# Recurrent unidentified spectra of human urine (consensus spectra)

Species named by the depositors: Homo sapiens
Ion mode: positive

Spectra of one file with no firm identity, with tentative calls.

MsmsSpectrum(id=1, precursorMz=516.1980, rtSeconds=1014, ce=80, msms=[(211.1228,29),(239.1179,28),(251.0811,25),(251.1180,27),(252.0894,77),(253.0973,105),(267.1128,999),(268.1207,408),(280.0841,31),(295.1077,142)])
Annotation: Ion formula probably C25H30N3O9+. A better scan would help confirm this. (p = 0.71).
Assigned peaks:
- 253.0973 = C15H13N2O2+
- 267.1128 = C16H15N2O2+
- 268.1207 = C16H16N2O2+•
- 295.1077 = C17H15N2O3+

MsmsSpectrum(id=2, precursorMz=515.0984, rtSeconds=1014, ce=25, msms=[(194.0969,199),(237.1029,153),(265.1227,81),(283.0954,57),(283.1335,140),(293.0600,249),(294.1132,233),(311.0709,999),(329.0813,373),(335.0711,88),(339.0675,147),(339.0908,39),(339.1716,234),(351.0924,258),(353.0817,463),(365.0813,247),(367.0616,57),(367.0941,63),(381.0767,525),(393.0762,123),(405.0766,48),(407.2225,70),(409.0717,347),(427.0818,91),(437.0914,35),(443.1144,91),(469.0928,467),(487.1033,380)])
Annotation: Ion formula probably C28H19O10+. A better scan would help confirm this. (p = 0.88).
Chance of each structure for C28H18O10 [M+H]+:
- Ustilaginoidin A, Cc1cc(O)c2c(O)c3c(O)cc(=O)c(-c4c(=O)cc(O)c5c(O)c6c(O)cc(C)oc6cc45)c3cc2o1 0.20
- something else 0.80
Assigned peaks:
- 311.0709 = C21H11O3+
- 329.0813 = C21H13O4+
- 353.0817 = C23H13O4+
- 365.0813 = C24H13O4+
- 381.0767 = C24H13O5+
- 393.0762 = C25H13O5+
- 409.0717 = C25H13O6+
- 427.0818 = C25H15O7+
- 443.1144 = C26H19O7+
- 469.0928 = C27H17O8+
- 487.1033 = C27H19O9+

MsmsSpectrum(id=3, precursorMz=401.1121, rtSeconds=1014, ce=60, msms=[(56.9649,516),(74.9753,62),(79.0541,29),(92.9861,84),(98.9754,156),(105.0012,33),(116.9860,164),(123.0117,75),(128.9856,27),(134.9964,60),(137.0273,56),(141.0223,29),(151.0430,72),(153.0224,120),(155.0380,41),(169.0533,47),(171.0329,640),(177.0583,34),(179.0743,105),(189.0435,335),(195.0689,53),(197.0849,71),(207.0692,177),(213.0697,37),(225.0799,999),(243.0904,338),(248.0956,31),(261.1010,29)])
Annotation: Probably not a sample metabolite as such: calcium adduct ion, CaC16H25O9+. (p = 0.74)

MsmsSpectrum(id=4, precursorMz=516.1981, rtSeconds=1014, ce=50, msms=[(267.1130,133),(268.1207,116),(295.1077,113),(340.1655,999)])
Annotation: Ion formula probably C25H30N3O9+. A better scan would help confirm this. (p = 0.71).
Assigned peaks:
- 267.1130 = C16H15N2O2+
- 268.1207 = C16H16N2O2+•
- 295.1077 = C17H15N2O3+
- 340.1655 = C19H22N3O3+

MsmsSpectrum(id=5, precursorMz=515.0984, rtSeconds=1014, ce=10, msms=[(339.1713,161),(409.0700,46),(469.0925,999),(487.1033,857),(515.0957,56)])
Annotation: Ion C28H19O10+, likely [M+H]+ of C28H18O10; structure open. (p = 0.73).
Chance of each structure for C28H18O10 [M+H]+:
- Ustilaginoidin A, Cc1cc(O)c2c(O)c3c(O)cc(=O)c(-c4c(=O)cc(O)c5c(O)c6c(O)cc(C)oc6cc45)c3cc2o1 0.25
- something else 0.75
Assigned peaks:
- 469.0925 = C27H17O8+
- 487.1033 = C27H19O9+
- 515.0957 = C28H19O10+ (precursor)

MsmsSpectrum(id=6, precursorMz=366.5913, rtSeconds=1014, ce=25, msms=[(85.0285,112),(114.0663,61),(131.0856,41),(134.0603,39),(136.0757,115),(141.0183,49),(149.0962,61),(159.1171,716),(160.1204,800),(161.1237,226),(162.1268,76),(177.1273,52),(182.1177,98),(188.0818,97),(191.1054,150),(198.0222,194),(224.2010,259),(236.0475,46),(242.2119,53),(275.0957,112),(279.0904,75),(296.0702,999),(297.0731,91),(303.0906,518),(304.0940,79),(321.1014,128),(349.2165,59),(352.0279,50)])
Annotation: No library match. No confident formula. Low-mass fragments fit 159.1171 C12H15+, 149.0962 C10H13O+, 136.0757 C8H10NO+, 114.0663 C4H8N3O+, 85.0285 C4H5O2+.

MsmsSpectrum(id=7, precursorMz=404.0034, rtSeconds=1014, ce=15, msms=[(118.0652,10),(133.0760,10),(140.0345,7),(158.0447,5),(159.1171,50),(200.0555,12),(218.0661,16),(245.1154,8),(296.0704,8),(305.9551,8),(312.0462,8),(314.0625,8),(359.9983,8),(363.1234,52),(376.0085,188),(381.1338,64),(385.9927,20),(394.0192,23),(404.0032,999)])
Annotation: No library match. No confident formula. Losses from the precursor: H2O to 385.9927, CO to 376.0085. Low-mass fragments fit 159.1171 C12H15+, 133.0760 C8H9N2+, 118.0652 C8H8N+.

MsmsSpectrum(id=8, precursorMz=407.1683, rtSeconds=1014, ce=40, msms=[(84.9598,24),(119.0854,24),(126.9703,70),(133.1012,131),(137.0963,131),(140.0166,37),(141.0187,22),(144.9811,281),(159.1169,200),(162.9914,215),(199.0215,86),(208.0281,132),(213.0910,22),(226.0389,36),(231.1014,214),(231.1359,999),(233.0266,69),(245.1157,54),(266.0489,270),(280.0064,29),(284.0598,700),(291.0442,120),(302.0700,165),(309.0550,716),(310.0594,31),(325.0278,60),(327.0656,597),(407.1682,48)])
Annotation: Ion formula probably C19H28NaO8+. Much of the strong signal is not assigned to this ion.

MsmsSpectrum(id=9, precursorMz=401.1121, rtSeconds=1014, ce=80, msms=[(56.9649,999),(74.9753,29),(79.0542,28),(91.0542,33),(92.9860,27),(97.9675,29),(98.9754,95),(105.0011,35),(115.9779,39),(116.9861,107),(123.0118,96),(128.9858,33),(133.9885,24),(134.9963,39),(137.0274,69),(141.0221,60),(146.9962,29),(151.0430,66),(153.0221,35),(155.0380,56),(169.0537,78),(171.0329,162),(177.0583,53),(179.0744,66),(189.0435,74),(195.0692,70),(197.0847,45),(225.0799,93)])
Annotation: Probably not a sample metabolite as such: calcium adduct ion, CaC16H25O9+. (p = 0.74)

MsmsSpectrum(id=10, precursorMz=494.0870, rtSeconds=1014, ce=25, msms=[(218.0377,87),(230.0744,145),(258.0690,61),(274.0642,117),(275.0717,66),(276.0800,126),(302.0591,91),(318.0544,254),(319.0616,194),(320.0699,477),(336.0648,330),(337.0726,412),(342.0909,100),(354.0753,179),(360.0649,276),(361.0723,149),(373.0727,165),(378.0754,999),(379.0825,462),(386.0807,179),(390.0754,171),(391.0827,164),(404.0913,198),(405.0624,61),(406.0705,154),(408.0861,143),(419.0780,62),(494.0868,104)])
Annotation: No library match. No confident formula. Losses from the precursor: C3H2O3 to 408.0861, C6H8O6 to 318.0544.

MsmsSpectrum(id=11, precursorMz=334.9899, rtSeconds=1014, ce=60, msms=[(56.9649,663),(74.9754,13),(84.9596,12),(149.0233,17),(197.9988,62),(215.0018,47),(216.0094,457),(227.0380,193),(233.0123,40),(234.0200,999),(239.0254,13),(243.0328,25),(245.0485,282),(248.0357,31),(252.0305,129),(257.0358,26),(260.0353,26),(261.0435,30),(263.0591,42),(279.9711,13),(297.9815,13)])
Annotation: Probably not a sample metabolite as such: calcium adduct ion, CaC13H11O6S+. (p = 0.63)

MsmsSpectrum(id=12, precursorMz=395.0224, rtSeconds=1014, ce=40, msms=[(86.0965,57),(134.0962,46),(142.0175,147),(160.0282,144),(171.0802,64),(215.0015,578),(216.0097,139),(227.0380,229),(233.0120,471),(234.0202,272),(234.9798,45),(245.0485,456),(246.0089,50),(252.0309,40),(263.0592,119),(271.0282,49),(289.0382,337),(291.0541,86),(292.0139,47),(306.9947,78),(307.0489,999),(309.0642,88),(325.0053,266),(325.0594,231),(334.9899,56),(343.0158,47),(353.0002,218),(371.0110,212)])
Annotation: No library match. No confident formula. Low-mass fragments fit 171.0802 C12H11O+, 86.0965 C5H12N+.

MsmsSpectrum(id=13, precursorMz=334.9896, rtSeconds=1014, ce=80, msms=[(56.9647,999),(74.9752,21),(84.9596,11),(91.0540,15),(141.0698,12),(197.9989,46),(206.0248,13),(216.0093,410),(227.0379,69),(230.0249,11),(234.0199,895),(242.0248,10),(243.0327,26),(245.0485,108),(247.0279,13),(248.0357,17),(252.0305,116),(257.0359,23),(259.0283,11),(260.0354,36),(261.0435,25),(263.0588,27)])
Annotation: Probably not a sample metabolite as such: calcium adduct ion, CaC13H11O6S+. (p = 0.63)

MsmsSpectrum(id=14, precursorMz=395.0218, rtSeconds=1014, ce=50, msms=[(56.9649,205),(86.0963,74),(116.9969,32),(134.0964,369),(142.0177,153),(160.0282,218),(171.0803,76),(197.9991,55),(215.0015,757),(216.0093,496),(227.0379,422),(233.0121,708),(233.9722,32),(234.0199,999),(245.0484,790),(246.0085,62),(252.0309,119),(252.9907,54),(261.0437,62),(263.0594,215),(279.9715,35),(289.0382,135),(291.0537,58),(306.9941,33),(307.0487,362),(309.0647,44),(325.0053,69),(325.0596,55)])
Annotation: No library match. Ranked ion formulas (unconfirmed): C15H12ClN4O5S+, score 0.12. Low-mass fragments fit 171.0803 C12H11O+, 134.0964 C9H12N+, 86.0963 C5H12N+.

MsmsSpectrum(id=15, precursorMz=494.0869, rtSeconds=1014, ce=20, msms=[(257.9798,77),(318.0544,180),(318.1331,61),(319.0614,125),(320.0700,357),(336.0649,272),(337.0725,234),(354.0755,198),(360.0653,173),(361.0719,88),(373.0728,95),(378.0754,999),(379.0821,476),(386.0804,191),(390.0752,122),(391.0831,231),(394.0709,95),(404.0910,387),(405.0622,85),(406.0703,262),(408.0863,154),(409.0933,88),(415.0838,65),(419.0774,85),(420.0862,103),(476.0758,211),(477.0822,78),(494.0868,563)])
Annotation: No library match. No confident formula. Losses from the precursor: H2O to 476.0758, C2H2O3 to 420.0862, C3H2O3 to 408.0863, C6H8O6 to 318.0544.

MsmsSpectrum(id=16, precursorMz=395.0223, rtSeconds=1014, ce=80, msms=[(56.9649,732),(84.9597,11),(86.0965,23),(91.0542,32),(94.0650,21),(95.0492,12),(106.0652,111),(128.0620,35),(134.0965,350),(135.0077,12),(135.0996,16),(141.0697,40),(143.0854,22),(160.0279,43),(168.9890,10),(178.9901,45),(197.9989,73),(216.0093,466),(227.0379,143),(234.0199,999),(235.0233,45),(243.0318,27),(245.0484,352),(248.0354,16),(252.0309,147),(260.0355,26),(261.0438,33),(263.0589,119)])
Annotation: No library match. No confident formula. Low-mass fragments fit 134.0965 C9H12N+, 106.0652 C7H8N+.

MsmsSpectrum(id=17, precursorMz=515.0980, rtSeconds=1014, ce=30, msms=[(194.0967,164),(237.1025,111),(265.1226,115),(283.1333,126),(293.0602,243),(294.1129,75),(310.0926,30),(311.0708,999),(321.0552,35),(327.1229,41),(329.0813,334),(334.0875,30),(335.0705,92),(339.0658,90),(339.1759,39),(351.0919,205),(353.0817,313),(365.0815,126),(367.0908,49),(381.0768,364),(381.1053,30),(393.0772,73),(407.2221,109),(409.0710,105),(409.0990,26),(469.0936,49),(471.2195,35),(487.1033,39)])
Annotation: Ion formula probably C28H19O10+. A better scan would help confirm this. (p = 0.88).
Chance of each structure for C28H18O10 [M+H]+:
- Ustilaginoidin A, Cc1cc(O)c2c(O)c3c(O)cc(=O)c(-c4c(=O)cc(O)c5c(O)c6c(O)cc(C)oc6cc45)c3cc2o1 0.20
- something else 0.80
Assigned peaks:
- 311.0708 = C21H11O3+
- 329.0813 = C21H13O4+
- 353.0817 = C23H13O4+
- 365.0815 = C24H13O4+
- 381.0768 = C24H13O5+
- 393.0772 = C25H13O5+
- 409.0710 = C25H13O6+
- 469.0936 = C27H17O8+

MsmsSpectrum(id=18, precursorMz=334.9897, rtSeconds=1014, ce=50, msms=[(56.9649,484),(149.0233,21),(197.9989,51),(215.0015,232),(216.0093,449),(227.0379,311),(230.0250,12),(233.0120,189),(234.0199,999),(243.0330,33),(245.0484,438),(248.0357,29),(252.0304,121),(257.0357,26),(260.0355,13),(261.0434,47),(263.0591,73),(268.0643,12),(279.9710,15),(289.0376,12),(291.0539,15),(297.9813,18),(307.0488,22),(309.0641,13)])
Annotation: Probably not a sample metabolite as such: calcium adduct ion, CaC13H11O6S+. (p = 0.63)

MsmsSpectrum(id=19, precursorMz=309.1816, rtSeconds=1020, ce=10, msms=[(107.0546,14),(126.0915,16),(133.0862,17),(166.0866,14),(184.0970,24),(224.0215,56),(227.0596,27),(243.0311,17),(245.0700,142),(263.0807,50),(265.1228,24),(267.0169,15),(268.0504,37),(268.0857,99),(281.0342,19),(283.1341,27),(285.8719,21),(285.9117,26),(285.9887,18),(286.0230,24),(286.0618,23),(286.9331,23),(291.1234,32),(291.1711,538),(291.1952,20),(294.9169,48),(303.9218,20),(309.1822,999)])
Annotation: Ion formula probably C16H25N2O4+. (p = 0.61).
Assigned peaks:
- 184.0970 = C9H14NO3+
- 291.1711 = C16H23N2O3+
- 309.1822 = C16H25N2O4+ (precursor)
